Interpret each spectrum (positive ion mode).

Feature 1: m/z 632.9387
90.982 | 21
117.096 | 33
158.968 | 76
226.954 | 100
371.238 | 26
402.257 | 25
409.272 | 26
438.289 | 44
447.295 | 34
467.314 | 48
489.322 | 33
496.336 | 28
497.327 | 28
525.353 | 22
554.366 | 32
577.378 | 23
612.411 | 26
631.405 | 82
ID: Likely inorganic or metal-containing ion. This scan alone may not settle the call. Estimated probability 0.72. RT = 716 s

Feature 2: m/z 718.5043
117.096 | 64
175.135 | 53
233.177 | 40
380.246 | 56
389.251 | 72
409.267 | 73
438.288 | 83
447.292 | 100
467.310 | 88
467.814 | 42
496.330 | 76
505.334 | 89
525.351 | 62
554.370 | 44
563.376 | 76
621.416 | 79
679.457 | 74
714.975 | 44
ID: Ranked ion formulas (unconfirmed): C38H73NO9P+ (83% of fragment height). RT = 701 s

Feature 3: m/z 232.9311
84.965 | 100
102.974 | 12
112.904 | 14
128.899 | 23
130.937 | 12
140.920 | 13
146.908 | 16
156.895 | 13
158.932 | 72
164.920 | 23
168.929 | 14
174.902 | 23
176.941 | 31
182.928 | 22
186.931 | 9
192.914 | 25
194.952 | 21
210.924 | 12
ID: Likely inorganic or metal-containing ion. Estimated probability 0.80. RT = 751 s

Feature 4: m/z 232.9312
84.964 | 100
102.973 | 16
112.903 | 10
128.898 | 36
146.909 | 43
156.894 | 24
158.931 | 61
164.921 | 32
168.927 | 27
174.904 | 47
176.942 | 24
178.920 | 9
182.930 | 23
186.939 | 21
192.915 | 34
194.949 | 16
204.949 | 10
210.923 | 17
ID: Likely inorganic or metal-containing ion. Estimated probability 0.80. RT = 747 s

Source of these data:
Source: Mus musculus
MS platform: impact
Method: LC-MS C18 positive ESI, maXis Impact
Health: Chagas disease (infected)
Time: day 28 post-infection
Latitude and longitude as deposited: 32.84 N, 117.26 W
Infection phase: post
Treatment: Trypanosoma cruzi infection (CL+Luc)
Extract: 50% methanol
Material: feces
Keywords: Chagas, fecal, Trypanosoma cruzi
MassIVE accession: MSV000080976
